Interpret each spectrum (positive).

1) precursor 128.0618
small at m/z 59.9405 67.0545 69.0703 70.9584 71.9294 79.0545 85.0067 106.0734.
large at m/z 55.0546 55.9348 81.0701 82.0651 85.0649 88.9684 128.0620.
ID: Fragments with one fitting formula: 79.0545 C6H7+, 67.0545 C5H7+. RT 3.4 min.

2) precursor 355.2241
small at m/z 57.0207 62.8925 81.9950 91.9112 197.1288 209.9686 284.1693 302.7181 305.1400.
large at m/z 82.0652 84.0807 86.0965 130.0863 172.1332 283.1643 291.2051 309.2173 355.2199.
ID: Fragments with one fitting formula: 172.1332 C9H18NO2+, 130.0863 C6H12NO2+, 86.0965 C5H12N+, 84.0807 C5H10N+, 82.0652 C5H8N+. Commonly read as 86.0965 (leucine or isoleucine immonium), 84.0807 (lysine or pipecolate immonium), though other structures fit. RT 3.4 min.

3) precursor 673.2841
small at m/z 91.9133 227.0555 228.0637 317.1262 [C18H18N2NaO2+] 329.1463 343.1644 [C19H23N2O4+] 345.1411 362.1214 393.1427 500.1742 502.1906 633.8508 642.2602.
large at m/z 163.0603 204.0629 [C9H11NNaO3+] 205.0708 319.1050 [C17H16N2NaO3+] 344.1735 [C20H23N3NaO+] 361.1157 [C19H18N2NaO4+] 501.1859 641.2545 [C33H38N4NaO8+ (CH4O lost)] 673.2795 [precursor].
ID: Ion C34H42N4NaO9+, likely [M+Na]+ of C34H42N4O9; structure open. This scan alone may not settle the call. RT 3.4 min.

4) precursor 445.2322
small at m/z 83.0855 [C6H11+] 91.9114 105.1073 118.0859 [C5H12NO2+] 250.1679 251.1475 290.1019 [C15H16NO5+] 301.1542.
large at m/z 72.0809 [C4H10N+] 137.0596 [C8H9O2+] 179.0699 [C10H11O3+] 250.1432 [C14H20NO3+] 267.1699 [C14H23N2O3+] 320.1123 [C16H18NO6+] 445.2319 [precursor].
ID: Tentatively JBIR-94, COc1cc(CCC(=O)NCCCCNC(=O)CCc2ccc(O)c(OC)c2)ccc1O (C24H32N2O6, [M+H]+). RT 3.4 min.
Structure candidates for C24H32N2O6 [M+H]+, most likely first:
JBIR-94, COc1cc(CCC(=O)NCCCCNC(=O)CCc2ccc(O)c(OC)c2)ccc1O: 0.68
other: 0.32

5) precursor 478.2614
small at m/z 95.0854 [C7H11+] 107.0853 [C8H11+] 109.1009 [C8H13+] 119.0854 [C9H11+] 121.1011 [C9H13+] 123.0801 [C8H11O+] 125.0959 [C8H13O+] 147.1164 [C11H15+] 149.0961 [C10H13O+] 175.1114 [C12H15O+] 208.0639 [C7H14NO4S+] 225.1640 [C17H21+] 317.2268 [C24H29+] 354.2517.
large at m/z 126.0218 [C2H8NO3S+] 133.1010 [C10H13+] 211.1478 [C16H19+] 229.1585 [C16H21O+] 243.1740 [C17H23O+] 335.2358 [C24H31O+] 353.2471 [C24H33O2+] 478.2601 [precursor].
ID: Ion C26H40NO5S+, likely [M+H-2H2O]+ of C26H43NO7S; structure open. RT 3.4 min.
Structure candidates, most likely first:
CC(CCC(=O)NCCS(=O)(=O)O)C1CCC2C3C=CC4CC(=O)CCC4(C)C3CC(O)C12C as [M+H-H2O]+ (in silico): 0.07
CC(CCC(=O)NCCS(=O)(=O)O)C1CCC2=C3CCC4CC(=O)CCC4(C)C3C=CC21C as [M+H]+ (in silico): 0.04
other: 0.89

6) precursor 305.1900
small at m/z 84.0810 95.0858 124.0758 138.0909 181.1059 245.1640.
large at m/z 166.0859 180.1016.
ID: Fragments with one fitting formula: 95.0858 C7H11+, 84.0810 C5H10N+. RT 3.4 min.

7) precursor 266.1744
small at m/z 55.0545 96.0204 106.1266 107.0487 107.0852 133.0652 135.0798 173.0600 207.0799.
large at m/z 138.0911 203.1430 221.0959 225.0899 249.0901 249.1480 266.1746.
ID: Ion formula probably C15H24NO3+. RT 3.4 min.

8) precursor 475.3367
small at m/z 71.0858 128.1070 [C7H14NO+] 139.1115 [C9H15O+] 151.1118 [C10H15O+] 155.1063 [C9H15O2+] 165.1273 [C11H17O+] 173.1165 [C9H17O3+] 223.1326 294.2148 312.2243 475.3353 [precursor].
large at m/z 84.0808 [C5H10N+] 128.0704 [C6H10NO2+] 130.0861 [C6H12NO2+] 147.1128 [C6H15N2O2+] 189.1239 [C8H17N2O3+] 211.1326 [C12H19O3+] 271.2008 [C14H27N2O3+] 275.1997 293.2103 311.2207 [C18H31O4+] 343.2227 [C17H31N2O5+].
ID: Ion formula probably C24H47N2O7+. RT 3.4 min.

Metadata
Source: Mus musculus
MS platform: Q Exactive
This injection: sleep: ad libitum; time: pre sleep deprivation; strain: C57BL/6N; treatment: MV; method: C18 reverse phase, positive mode, Q Exactive; material: stool; extract: methanol-water (1:1); latitude and longitude as deposited: 42.06 N, 87.67 W
Study: ONR Primary - Stool
